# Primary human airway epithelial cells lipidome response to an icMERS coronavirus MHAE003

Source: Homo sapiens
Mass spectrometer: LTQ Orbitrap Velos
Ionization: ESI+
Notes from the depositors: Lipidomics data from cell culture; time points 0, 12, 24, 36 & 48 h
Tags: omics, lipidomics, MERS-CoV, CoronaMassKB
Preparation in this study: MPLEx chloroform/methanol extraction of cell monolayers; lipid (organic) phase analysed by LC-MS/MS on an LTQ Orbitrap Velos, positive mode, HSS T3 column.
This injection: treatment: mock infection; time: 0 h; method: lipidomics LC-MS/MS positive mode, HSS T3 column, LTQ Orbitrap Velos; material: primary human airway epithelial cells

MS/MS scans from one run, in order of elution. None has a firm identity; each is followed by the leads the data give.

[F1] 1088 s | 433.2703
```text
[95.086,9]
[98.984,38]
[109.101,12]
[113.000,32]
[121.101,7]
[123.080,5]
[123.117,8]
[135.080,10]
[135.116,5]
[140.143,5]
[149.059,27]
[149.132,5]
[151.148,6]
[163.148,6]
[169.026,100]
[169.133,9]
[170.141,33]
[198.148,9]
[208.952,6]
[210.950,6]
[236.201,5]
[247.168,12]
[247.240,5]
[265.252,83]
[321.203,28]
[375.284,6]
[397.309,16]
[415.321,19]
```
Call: Fragments with one fitting formula: 163.148 C12H19+, 151.148 C11H19+, 149.132 C11H17+, 140.143 C9H18N+, 135.116 C10H15+, 123.117 C9H15+, 121.101 C9H13+, 109.101 C8H13+, 95.086 C7H11+.

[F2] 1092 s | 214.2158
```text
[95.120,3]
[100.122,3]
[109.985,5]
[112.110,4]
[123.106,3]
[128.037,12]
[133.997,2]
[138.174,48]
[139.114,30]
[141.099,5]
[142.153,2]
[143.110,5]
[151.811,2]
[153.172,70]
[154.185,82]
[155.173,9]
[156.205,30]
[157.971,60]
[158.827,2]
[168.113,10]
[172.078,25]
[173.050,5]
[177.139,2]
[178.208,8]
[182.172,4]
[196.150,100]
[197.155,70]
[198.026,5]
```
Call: Best ion formula, uncertain: C13H28NO+. A better scan would help confirm this. Some main peaks are unassigned, so the spectrum may be mixed.

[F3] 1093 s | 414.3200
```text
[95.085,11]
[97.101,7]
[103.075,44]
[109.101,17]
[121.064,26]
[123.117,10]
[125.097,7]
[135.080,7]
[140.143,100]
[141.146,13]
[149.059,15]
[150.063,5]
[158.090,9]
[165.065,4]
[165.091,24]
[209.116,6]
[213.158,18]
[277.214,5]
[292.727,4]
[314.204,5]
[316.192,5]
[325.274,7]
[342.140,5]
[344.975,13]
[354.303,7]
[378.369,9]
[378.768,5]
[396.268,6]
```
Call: Best ion formula, uncertain: C23H44NO5+. A better scan would help confirm this. (p = 0.89).
Annotated peaks: 325.274: C20H37O3+; 209.116: C12H17O3+; 165.091: C10H13O2+; 149.059: C9H9O2+; 140.143: C9H18N+; 135.080: C9H11O+; 125.097: C8H13O+; 123.117: C9H15+; 121.064: C8H9O+; 109.101: C8H13+; 103.075: C5H11O2+; 97.101: C7H13+; 95.085: C7H11+

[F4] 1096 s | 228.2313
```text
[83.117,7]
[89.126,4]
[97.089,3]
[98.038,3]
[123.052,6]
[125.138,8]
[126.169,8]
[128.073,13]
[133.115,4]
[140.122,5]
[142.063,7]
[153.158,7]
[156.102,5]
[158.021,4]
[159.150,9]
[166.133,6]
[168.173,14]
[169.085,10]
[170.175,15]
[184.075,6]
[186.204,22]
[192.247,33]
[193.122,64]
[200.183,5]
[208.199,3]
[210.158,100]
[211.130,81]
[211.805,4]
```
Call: Best ion formula, uncertain: C14H30NO+. Some main peaks are unassigned, so the spectrum may be mixed.

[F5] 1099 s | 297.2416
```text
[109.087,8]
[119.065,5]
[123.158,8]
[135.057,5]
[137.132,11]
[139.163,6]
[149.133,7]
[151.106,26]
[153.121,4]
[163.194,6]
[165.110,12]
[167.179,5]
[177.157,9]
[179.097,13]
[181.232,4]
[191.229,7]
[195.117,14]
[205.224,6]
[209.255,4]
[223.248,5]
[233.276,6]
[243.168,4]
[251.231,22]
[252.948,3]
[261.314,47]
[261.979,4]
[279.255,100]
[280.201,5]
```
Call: Ion formula C18H33O3+; adduct and structure open. A better scan would help confirm this. Some main peaks are unassigned, so the spectrum may be mixed.

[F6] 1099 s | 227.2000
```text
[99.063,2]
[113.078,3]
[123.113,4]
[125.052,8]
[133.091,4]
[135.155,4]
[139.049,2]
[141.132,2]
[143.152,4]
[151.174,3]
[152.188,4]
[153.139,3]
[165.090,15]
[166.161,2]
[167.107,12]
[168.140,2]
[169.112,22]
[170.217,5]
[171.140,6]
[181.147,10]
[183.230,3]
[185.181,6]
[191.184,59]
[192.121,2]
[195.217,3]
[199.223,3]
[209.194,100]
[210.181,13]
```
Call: Best ion formula, uncertain: C14H27O2+. Some main peaks are unassigned, so the spectrum may be mixed.

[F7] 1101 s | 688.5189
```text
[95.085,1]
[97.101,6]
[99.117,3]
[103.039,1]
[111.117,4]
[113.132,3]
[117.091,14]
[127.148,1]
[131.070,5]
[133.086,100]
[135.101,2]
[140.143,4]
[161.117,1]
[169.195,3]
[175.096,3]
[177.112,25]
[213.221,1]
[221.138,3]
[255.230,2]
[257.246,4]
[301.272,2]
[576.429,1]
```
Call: Tentatively CCCCCCCCCCCCOCCOCCOCCOCCOCCOCCOCCOCCOCCOCCOCCO or a related isomer (C34H70O12, [M+NH4]+). Likely class: Organooxygen compounds. (p = 0.69).
Possible structures for C34H70O12 [M+NH4]+ (probability): CCCCCCCCCCCCOCCOCCOCCOCCOCCOCCOCCOCCOCCOCCOCCO, p=0.69; other, p=0.31
Annotated peaks: 177.112: C8H17O4+; 133.086: C6H13O3+; 131.070: C6H11O3+; 117.091: C6H13O2+; 97.101: C7H13+

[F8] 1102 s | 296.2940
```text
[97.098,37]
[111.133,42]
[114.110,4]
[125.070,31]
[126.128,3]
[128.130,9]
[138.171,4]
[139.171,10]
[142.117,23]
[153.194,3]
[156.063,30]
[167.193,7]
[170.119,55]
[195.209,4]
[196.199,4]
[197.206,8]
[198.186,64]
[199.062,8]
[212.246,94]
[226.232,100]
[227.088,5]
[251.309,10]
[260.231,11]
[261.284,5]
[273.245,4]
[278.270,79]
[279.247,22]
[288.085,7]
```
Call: Ion formula C19H38NO+; adduct and structure open. A better scan would help confirm this. Some main peaks are unassigned, so the spectrum may be mixed.

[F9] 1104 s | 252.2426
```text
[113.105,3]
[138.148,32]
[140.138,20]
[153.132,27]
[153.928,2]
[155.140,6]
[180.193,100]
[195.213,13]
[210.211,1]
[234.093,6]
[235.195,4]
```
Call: Ion formula C15H30N3+; adduct and structure open. A better scan would help confirm this. Some main peaks are unassigned, so the spectrum may be mixed.

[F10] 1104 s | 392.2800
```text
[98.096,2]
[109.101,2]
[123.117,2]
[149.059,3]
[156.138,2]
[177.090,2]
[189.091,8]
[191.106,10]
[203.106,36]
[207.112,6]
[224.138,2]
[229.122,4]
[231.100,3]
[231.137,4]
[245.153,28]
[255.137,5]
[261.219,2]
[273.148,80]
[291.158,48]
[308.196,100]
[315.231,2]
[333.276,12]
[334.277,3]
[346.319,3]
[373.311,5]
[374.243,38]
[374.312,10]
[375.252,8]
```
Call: Candidate ion formulas, none certain: C23H38NO4+, score 0.37.

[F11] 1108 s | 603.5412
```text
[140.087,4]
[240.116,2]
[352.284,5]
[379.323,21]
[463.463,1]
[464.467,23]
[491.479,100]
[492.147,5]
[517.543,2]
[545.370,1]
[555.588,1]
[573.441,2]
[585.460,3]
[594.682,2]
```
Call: Candidate ion formulas, none certain: C38H71N2O3+, score 0.10.

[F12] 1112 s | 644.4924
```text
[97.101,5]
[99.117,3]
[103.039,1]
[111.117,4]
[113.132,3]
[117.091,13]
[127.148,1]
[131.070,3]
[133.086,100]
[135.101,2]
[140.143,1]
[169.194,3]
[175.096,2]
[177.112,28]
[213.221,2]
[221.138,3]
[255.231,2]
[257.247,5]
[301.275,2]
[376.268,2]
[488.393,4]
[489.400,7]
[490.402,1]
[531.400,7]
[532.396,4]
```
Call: Tentatively CCCCCCCCCCCCOCCOCCOCCOCCOCCOCCOCCOCCOCCOCCO or a related isomer (C32H66O11, [M+NH4]+). Likely class: Organooxygen compounds. (p = 0.69).
Possible structures for C32H66O11 [M+NH4]+ (probability): CCCCCCCCCCCCOCCOCCOCCOCCOCCOCCOCCOCCOCCOCCO, p=0.69; other, p=0.31
Annotated peaks: 257.247: C16H33O2+; 177.112: C8H17O4+; 133.086: C6H13O3+; 117.091: C6H13O2+; 111.117: C8H15+; 97.101: C7H13+

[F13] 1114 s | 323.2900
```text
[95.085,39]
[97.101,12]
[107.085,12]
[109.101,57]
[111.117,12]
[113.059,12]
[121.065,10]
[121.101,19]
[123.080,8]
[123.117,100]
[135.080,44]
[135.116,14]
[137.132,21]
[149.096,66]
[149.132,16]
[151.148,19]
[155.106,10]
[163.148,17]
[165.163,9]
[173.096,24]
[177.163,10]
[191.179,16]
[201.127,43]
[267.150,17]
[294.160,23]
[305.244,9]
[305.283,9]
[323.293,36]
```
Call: Best ion formula, uncertain: C21H39O2+. (p = 0.79).
Annotated peaks: 323.293: precursor; 305.283: C21H37O+; 191.179: C14H23+; 177.163: C13H21+; 165.163: C12H21+; 163.148: C12H19+; 155.106: C9H15O2+; 151.148: C11H19+; 149.132: C11H17+; 149.096: C10H13O+; 137.132: C10H17+; 135.116: C10H15+; 135.080: C9H11O+; 123.117: C9H15+; 123.080: C8H11O+; 121.101: C9H13+; 121.065: C8H9O+; 113.059: C6H9O2+; 111.117: C8H15+; 109.101: C8H13+; 107.085: C8H11+; 97.101: C7H13+; 95.085: C7H11+

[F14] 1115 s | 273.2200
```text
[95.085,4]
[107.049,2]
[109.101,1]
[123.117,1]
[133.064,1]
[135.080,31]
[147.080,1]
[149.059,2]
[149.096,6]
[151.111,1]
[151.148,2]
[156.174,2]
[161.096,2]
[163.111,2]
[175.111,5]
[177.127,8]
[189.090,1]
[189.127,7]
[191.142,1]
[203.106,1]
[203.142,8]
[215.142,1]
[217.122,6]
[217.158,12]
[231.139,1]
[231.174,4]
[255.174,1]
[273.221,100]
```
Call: Likely formula C19H28O ([M+H]+, ion C19H29O+). (p = 0.82).
Annotated peaks: 273.221: precursor; 231.174: C16H23O+; 217.158: C15H21O+; 203.142: C14H19O+; 189.127: C13H17O+; 177.127: C12H17O+; 175.111: C12H15O+; 163.111: C11H15O+; 161.096: C11H13O+; 151.148: C11H19+; 149.096: C10H13O+; 135.080: C9H11O+; 107.049: C7H7O+; 95.085: C7H11+

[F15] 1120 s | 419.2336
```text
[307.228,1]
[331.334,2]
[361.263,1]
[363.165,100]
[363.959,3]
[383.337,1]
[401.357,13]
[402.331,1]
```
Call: Best ion formula, uncertain: C24H36O4P+. A better scan would help confirm this. Some main peaks are unassigned, so the spectrum may be mixed.
